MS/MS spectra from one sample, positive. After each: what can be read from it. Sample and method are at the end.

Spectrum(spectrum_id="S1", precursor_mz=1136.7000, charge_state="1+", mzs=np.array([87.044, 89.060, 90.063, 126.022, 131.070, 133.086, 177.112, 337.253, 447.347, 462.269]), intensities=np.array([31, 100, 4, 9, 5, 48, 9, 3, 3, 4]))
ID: [M+NH4]+ of C50H102O26; best candidate, uncertain: OCCOCCOCCOCCOCCOCCOCCOCCOCCOCCOCCOCCOCCOCCOCCOCCOCCOCCOCCOCCOCCOCCOCCOCCOCCO. Retention time: 150 s.
Assigned peaks: m/z 87.044 C4H7O2+ | m/z 89.060 C4H9O2+ | m/z 131.070 C6H11O3+ | m/z 133.086 C6H13O3+ | m/z 177.112 C8H17O4+
Ranked candidates for C50H102O26 [M+NH4]+: OCCOCCOCCOCCOCCOCCOCCOCCOCCOCCOCCOCCOCCOCCOCCOCCOCCOCCOCCOCCOCCOCCOCCOCCOCCO (0.66) | not listed (0.34)

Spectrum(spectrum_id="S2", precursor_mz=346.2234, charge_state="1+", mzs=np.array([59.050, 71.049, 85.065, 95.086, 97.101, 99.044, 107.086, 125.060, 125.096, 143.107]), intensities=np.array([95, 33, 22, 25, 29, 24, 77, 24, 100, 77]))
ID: Ion C17H32NO6+, likely [M+NH4]+ of C17H28O6; structure open. Retention time: 150 s.
Assigned peaks: m/z 59.050 C3H7O+ | m/z 71.049 C4H7O+ | m/z 85.065 C5H9O+ | m/z 95.086 C7H11+ | m/z 97.101 C7H13+ | m/z 99.044 C5H7O2+ | m/z 107.086 C8H11+ | m/z 125.060 C7H9O2+ | m/z 125.096 C8H13O+ | m/z 143.107 C8H15O2+

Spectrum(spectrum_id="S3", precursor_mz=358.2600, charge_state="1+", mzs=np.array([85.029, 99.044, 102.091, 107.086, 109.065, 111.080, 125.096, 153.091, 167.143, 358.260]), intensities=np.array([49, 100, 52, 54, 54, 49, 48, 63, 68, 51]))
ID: Tentative composition C19H36NO5+. This scan alone may not settle the call. Retention time: 151 s.
Assigned peaks: m/z 85.029 C4H5O2+ | m/z 99.044 C5H7O2+ | m/z 102.091 C5H12NO+ | m/z 107.086 C8H11+ | m/z 109.065 C7H9O+ | m/z 111.080 C7H11O+ | m/z 125.096 C8H13O+ | m/z 153.091 C9H13O2+ | m/z 167.143 C11H19O+ | m/z 358.260 precursor

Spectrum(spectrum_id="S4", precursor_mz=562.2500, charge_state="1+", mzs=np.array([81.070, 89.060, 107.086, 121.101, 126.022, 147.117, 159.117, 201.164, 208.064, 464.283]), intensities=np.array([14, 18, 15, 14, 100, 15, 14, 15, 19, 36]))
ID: Tentative composition C26H44NO8S2+. Another ion of the same compound would help confirm this. Retention time: 152 s.
Assigned peaks: m/z 81.070 C6H9+ | m/z 89.060 C4H9O2+ | m/z 107.086 C8H11+ | m/z 121.101 C9H13+ | m/z 126.022 C2H8NO3S+ | m/z 147.117 C11H15+ | m/z 159.117 C12H15+ | m/z 201.164 C15H21+ | m/z 208.064 C7H14NO4S+ | m/z 464.283 C26H42NO4S+

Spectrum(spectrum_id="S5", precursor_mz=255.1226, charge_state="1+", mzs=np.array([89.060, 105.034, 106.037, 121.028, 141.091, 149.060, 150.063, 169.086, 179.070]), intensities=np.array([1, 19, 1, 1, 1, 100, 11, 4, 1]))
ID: [M+H]+ of C13H18O5, probably 2-[2-(2-hydroxyethoxy)ethoxy]ethyl benzoate, O=C(OCCOCCOCCO)c1ccccc1. Class: Benzene and substituted derivatives. Retention time: 153 s.
Assigned peaks: m/z 105.034 C7H5O+ benzoyl | m/z 149.060 C9H9O2+ | m/z 169.086 C9H13O3+
Ranked candidates for C13H18O5 [M+H]+: 2-[2-(2-hydroxyethoxy)ethoxy]ethyl benzoate, O=C(OCCOCCOCCO)c1ccccc1 (0.79) | not listed (0.21)

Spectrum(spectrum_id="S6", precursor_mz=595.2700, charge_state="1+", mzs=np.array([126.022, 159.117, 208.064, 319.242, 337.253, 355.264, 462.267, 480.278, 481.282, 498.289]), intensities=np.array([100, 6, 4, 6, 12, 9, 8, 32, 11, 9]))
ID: Tentative composition C26H47N2O9S2+. Another ion of the same compound would help confirm this. Retention time: 154 s.
Assigned peaks: m/z 126.022 C2H8NO3S+ | m/z 159.117 C12H15+ | m/z 355.264 C24H35O2+ | m/z 462.267 C22H40NO9+ | m/z 498.289 C26H44NO6S+

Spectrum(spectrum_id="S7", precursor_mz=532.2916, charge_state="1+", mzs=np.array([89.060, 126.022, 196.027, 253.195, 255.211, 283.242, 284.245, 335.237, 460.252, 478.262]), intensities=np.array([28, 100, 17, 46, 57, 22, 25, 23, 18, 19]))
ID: Ion C26H46NO8S+, likely [M+H]+ of C26H45NO8S; structure open. Class: Steroids and steroid derivatives. Retention time: 156 s.
Assigned peaks: m/z 89.060 C4H9O2+ | m/z 126.022 C2H8NO3S+ | m/z 196.027 C5H10NO5S+ | m/z 253.195 C19H25+ | m/z 255.211 C19H27+ | m/z 283.242 C21H31+ | m/z 335.237 C24H31O+ | m/z 460.252 C26H38NO4S+ | m/z 478.262 C26H40NO5S+

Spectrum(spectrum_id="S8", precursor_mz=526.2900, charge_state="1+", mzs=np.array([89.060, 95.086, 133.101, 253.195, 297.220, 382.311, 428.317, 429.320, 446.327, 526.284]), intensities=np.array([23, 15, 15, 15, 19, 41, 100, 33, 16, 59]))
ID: By mass alone: 133.101 C10H13+, 95.086 C7H11+, 89.060 C4H9O2+. Commonly read as 89.060 (polyethylene glycol unit), though other structures fit. Ranked ion formulas (unconfirmed): C27H45NO7P+, score 0.14. Retention time: 156 s.

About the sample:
Sample origin: Homo sapiens
Acquired on: Q Exactive
Sample: material: feces; method: C18 reverse phase, positive ESI, Q Exactive; extract: ethanol-water (9:1); time: day 1
Tags: SEED, untargeted metabolomics, fecal
Repository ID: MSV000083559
